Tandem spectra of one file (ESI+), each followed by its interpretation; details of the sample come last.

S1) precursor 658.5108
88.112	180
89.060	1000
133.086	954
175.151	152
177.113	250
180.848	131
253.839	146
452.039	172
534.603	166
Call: Ion formula probably C33H72NO11+. RT 21.2 min. CE 30.
Annotated peaks: 89.060 C4H9O2+ | 133.086 C6H13O3+ | 177.113 C8H17O4+
Structure candidates for C33H68O11 [M+NH4]+, most likely first: C13-Alcohol-10-ethoxylate, CCCCCCCCCCCCCOCCOCCOCCOCCOCCOCCOCCOCCOCCOCCO: 0.16 | something else: 0.84

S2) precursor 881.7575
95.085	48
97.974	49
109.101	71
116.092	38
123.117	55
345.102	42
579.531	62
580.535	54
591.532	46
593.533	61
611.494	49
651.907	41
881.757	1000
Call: Ion formula probably C55H102NaO6+. Another ion of the same compound would help confirm this. RT 21.2 min. CE 30.

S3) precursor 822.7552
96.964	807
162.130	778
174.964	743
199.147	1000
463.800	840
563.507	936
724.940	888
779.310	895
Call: Ion formula probably C51H100NO6+. Some main peaks are unassigned, so the spectrum may be mixed. RT 21.2 min. CE 30.

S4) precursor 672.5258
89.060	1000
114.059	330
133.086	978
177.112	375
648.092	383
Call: Ion C34H74NO11+, likely [M+NH4]+ of C34H70O11; structure open. RT 21.2 min. CE 30.
Annotated peaks: 89.060 C4H9O2+ | 133.086 C6H13O3+ | 177.112 C8H17O4+
Structure candidates for C34H70O11 [M+NH4]+, most likely first: CCCCCCCCCCCCCCOCCOCCOCCOCCOCCOCCOCCOCCOCCOCCO: 0.18 | CCCCCCCOCCOCCOCCOCCOCCOCCOCCOCCOCCOCCOCCCCCCC: 0.04 | CCCCCCCCOCCOCCOCCOCCOCCOCCOCCOCCOCCOCCOCCCCCC: 0.03 | something else: 0.75

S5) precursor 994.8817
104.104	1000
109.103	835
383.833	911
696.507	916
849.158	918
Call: Ion formula probably C64H116NO6+. This scan alone may not settle the call. Some main peaks are unassigned, so the spectrum may be mixed. RT 21.2 min. CE 30.

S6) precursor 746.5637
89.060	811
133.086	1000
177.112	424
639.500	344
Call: Ion formula probably C37H80NO13+. This scan alone may not settle the call. RT 21.2 min. CE 30.
Annotated peaks: 89.060 C4H9O2+ | 133.086 C6H13O3+ | 177.112 C8H17O4+
Structure candidates for C37H76O13 [M+NH4]+, most likely first: CCCCCCCCCCCCCOCCOCCOCCOCCOCCOCCOCCOCCOCCOCCOCCOCCO: 0.23 | something else: 0.77

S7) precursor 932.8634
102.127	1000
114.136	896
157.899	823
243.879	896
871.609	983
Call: Ion formula probably C59H114NO6+. Some main peaks are unassigned, so the spectrum may be mixed. RT 21.2 min. CE 30.

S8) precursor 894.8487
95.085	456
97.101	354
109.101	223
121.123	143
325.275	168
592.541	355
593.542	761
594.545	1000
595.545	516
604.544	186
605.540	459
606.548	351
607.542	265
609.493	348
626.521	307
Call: The ion is C56H112NO6+. The spectrum may be mixed. RT 21.2 min. CE 30.

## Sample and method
Organism or sample type: Caenorhabditis elegans
Mass spectrometer: Thermo Orbitrap ID-X Tribrid
Study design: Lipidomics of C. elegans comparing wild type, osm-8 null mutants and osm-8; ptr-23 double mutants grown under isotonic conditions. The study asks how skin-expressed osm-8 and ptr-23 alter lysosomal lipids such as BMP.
Genotype: wild type
Medium: NGM plates with OP50, 51 mM NaCl
Time: day 1 adult
Material: whole worms (day 1 adults)
Method: positive mode lipidomics, C18
Dataset: Soma to neuron communication links stress adaptation to stress avoidance behavior
